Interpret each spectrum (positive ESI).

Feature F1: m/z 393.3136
57.070 9 C4H9+
69.070 41 C5H9+
75.027 9
81.070 9 C6H9+
83.086 6 C6H11+
95.086 8 C7H11+
101.931 4
114.091 4
149.023 58
150.026 8
155.010 22
163.927 5
173.096 100 C12H13O+
174.100 7
209.132 6 C16H17+ (C12H24O lost)
249.163 10 C19H21+ (C9H20O lost)
250.170 7
251.179 9 C19H23+ (C9H18O lost)
305.232 6
375.300 6
393.317 16 C28H41O+ (precursor)
Result: The ion is C28H41O+. A better scan would help confirm this. Eluted at 613 s.

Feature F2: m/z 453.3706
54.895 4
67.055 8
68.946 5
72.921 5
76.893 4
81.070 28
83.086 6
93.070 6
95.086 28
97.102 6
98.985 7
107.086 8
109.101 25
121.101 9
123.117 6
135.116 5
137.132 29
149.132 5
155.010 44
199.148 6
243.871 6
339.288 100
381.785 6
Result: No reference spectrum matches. No confident formula. Fragments with one fitting formula: 149.132 C11H17+, 137.132 C10H17+, 135.116 C10H15+, 123.117 C9H15+, 121.101 C9H13+, 109.101 C8H13+, 107.086 C8H11+, 97.102 C7H13+, 95.086 C7H11+, 93.070 C7H9+, 83.086 C6H11+, 81.070 C6H9+, 67.055 C5H7+. Eluted at 611 s.

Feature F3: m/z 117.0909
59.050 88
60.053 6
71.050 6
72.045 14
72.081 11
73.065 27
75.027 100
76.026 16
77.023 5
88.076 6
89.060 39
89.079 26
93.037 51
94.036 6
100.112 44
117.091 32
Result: The ion is C6H13O2+. Some main peaks are unassigned, so the spectrum may be mixed. Eluted at 612 s.

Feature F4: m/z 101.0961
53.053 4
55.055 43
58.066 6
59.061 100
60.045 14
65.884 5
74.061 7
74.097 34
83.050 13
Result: Ion C6H13O+, likely [M+H]+ of C6H12O; structure open. Some main peaks are unassigned, so the spectrum may be mixed. Eluted at 613 s.

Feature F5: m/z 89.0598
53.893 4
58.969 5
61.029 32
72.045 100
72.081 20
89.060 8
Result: The ion is C4H9O2+. A better scan would help confirm this. Some main peaks are unassigned, so the spectrum may be mixed. Eluted at 615 s.

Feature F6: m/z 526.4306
57.070 18 C4H9+
61.087 6
69.883 6
71.086 8 C5H11+
75.026 6
77.043 5
89.060 100
95.932 7
133.085 54
148.818 8
152.817 7
163.132 8 C8H19O3+
214.175 7
245.923 9
275.313 8
Result: Tentatively CCCCCCCCCCCCCOCCOCCOCCOCCOCCOCCOCCO or a related isomer (C27H56O8, [M+NH4]+). Likely class: Organooxygen compounds. Eluted at 614 s.
Ranked candidates for C27H56O8 [M+NH4]+: 64% CCCCCCCCCCCCCOCCOCCOCCOCCOCCOCCOCCO; 4% CC(C)CCCCCCCCCCOCCOCCOCCOCCOCCOCCOCCO; 32% other

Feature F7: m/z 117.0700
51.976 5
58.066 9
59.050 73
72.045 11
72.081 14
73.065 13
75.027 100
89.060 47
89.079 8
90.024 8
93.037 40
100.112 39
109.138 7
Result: Ion formula probably C9H9+. This ion alone may not settle the call. Some main peaks are unassigned, so the spectrum may be mixed. Eluted at 612 s.

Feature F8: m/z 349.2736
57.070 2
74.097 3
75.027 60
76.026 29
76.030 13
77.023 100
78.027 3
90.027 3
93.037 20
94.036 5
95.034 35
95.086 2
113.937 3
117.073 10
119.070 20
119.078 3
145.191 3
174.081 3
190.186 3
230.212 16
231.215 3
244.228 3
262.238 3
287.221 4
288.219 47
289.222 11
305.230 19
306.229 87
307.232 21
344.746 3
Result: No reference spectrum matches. No confident formula. Fragments with one fitting formula: 119.070 C5H11O3+, 77.023 C2H5O3+. Eluted at 613 s.

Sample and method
Listed for the study as a whole: Bacteria, Fungi
Acquired on: Q Exactive Plus
Setting: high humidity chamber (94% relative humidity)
Material: building material coupon swab
Title: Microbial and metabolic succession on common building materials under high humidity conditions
